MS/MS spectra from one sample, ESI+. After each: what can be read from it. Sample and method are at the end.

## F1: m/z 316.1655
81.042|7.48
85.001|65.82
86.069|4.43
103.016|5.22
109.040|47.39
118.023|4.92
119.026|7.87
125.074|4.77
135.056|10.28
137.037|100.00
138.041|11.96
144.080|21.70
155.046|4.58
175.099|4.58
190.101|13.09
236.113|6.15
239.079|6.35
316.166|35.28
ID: Low-mass fragments fit 144.080 C10H10N+, 109.040 C5H5N2O+. Eluted at 74 s.

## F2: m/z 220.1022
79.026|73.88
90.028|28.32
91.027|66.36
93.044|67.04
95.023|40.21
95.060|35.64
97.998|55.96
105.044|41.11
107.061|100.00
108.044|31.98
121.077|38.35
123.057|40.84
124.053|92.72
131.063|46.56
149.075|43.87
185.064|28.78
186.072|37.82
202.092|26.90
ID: Mass differences fit H2O + NH3 to 185.064. Eluted at 35 s.

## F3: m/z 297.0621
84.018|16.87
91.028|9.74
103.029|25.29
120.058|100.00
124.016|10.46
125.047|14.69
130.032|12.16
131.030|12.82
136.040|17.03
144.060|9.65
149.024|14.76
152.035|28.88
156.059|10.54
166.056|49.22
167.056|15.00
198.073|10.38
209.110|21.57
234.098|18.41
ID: Tentative formulas, best first: C10H13F3N2O3P+, score 0.15. Eluted at 33 s.

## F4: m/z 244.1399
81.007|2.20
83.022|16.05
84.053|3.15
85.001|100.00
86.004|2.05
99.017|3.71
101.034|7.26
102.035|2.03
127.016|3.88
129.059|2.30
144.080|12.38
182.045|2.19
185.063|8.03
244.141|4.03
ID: Low-mass fragments fit 101.034 C3H5N2O2+. Eluted at 65 s.

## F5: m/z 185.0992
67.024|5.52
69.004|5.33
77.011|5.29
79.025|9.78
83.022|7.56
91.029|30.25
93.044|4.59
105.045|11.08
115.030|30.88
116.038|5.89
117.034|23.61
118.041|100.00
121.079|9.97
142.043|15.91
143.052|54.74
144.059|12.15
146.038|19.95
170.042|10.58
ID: Mass differences fit C3H6 to 143.052. Eluted at 41 s.

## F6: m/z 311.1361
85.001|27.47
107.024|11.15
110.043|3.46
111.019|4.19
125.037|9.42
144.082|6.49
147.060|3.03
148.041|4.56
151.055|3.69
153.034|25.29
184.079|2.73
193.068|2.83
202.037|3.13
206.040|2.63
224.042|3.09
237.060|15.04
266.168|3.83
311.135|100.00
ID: Low-mass fragments fit 144.082 C10H10N+, 111.019 C4H3N2O2+. Eluted at 69 s.

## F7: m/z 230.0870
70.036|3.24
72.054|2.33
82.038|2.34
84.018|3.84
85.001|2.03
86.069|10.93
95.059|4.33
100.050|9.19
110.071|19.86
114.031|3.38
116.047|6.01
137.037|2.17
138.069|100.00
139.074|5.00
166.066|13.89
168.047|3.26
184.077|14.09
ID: Low-mass fragments fit 100.050 C3H6N3O+. Eluted at 62 s.

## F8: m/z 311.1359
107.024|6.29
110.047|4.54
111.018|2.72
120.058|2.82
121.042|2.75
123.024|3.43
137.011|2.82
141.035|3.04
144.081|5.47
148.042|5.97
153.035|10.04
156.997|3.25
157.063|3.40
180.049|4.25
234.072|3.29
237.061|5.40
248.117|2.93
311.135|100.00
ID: Low-mass fragments fit 144.081 C10H10N+, 111.018 C4H3N2O2+. Eluted at 70 s.

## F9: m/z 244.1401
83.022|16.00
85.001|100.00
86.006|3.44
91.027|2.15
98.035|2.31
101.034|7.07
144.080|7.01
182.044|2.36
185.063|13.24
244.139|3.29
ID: Low-mass fragments fit 101.034 C3H5N2O2+. Eluted at 51 s.

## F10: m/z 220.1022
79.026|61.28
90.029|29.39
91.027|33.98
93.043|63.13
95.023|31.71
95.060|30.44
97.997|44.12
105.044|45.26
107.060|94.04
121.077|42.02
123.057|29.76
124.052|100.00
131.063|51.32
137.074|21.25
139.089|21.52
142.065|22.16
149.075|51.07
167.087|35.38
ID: Not annotated. Eluted at 39 s.

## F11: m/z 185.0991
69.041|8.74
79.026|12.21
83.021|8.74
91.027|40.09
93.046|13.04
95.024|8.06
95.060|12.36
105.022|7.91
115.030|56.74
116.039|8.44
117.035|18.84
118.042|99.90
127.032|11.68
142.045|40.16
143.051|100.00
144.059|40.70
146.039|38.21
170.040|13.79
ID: Mass differences fit C3H6 to 143.051. Eluted at 45 s.

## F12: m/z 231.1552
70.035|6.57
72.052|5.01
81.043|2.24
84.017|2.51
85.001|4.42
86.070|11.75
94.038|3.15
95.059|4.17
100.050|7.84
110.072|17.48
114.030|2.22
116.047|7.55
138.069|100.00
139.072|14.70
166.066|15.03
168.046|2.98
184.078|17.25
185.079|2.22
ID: Low-mass fragments fit 100.050 C3H6N3O+. Eluted at 59 s.

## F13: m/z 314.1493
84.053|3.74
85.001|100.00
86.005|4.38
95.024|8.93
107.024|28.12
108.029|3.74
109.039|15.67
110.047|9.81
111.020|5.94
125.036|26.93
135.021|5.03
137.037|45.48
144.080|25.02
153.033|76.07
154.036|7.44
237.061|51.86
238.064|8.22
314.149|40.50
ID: Low-mass fragments fit 144.080 C10H10N+, 109.039 C5H5N2O+, 95.024 C4H3N2O+. Eluted at 58 s.

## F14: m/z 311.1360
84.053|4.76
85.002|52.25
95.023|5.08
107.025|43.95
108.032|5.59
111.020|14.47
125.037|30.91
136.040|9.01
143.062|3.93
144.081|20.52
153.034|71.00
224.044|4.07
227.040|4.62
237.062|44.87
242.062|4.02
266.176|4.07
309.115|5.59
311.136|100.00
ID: Low-mass fragments fit 144.081 C10H10N+. Eluted at 67 s.

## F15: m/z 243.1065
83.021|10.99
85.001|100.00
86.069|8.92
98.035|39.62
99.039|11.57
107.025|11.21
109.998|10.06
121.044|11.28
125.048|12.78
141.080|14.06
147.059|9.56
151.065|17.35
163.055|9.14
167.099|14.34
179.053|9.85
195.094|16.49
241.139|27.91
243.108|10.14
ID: No confident match or formula. Eluted at 43 s.

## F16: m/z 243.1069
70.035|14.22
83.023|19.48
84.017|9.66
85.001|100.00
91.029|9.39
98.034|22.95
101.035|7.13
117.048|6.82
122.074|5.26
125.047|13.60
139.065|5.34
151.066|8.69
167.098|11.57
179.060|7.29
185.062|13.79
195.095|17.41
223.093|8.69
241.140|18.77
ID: Low-mass fragments fit 101.035 C3H5N2O2+, 91.029 C5H3N2+. Eluted at 46 s.

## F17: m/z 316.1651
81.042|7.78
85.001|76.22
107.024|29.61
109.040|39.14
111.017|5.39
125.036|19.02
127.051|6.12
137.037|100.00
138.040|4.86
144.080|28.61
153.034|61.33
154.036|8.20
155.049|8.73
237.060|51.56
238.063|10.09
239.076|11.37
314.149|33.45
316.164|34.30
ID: Low-mass fragments fit 144.080 C10H10N+, 109.040 C5H5N2O+. Eluted at 51 s.

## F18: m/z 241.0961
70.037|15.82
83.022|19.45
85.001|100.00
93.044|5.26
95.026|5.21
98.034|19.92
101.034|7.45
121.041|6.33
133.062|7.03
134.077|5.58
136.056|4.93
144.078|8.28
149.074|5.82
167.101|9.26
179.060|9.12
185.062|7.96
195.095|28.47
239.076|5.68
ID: Low-mass fragments fit 101.034 C3H5N2O2+, 93.044 C5H5N2+. Eluted at 53 s.

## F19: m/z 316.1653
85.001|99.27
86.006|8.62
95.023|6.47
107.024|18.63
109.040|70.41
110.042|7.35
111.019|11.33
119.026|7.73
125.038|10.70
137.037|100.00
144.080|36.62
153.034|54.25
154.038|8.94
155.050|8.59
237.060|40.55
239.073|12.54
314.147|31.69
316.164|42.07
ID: Low-mass fragments fit 144.080 C10H10N+, 111.019 C4H3N2O2+, 109.040 C5H5N2O+. Eluted at 50 s.

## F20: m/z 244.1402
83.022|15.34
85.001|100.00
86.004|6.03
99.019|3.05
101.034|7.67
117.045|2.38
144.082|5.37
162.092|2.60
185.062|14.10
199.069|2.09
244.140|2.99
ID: Low-mass fragments fit 101.034 C3H5N2O2+. Eluted at 54 s.

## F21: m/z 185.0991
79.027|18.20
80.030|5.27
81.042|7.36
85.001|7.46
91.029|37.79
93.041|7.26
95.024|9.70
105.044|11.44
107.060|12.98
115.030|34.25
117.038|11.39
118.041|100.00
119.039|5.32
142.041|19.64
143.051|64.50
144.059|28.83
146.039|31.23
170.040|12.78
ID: Mass differences fit C3H6 to 143.051. Eluted at 43 s.

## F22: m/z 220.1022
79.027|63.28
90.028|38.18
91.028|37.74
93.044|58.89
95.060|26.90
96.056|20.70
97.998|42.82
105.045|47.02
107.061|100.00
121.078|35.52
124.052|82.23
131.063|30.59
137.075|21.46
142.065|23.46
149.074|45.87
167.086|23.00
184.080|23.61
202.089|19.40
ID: Mass differences fit 2 H2O to 184.080. Eluted at 37 s.

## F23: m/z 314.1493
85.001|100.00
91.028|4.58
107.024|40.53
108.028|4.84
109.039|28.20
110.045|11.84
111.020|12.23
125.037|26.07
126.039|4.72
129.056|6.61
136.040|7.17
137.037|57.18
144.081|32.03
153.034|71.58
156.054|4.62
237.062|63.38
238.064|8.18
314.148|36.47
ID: Low-mass fragments fit 144.081 C10H10N+, 109.039 C5H5N2O+. Eluted at 57 s.

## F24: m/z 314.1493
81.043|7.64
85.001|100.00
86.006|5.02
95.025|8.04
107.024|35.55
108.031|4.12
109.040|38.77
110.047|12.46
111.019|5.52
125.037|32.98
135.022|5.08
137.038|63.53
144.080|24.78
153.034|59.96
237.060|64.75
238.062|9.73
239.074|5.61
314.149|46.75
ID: Low-mass fragments fit 144.080 C10H10N+, 111.019 C4H3N2O2+, 109.040 C5H5N2O+. Eluted at 54 s.

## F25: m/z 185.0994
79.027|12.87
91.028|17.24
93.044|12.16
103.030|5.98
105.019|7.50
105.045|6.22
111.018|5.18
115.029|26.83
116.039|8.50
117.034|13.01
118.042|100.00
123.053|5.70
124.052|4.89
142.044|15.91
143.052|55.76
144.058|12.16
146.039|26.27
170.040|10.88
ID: Mass differences fit C3H6 to 143.052. Eluted at 38 s.

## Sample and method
Species: Cantharellus cascadensis
MS platform: impact HD
Sample: extract: methanol; setting: wild collected, mushroom festival, rural; material: mushroom fruiting body tissue
Title: Mount Pisgah Mushrooms 2019 Samples
MassIVE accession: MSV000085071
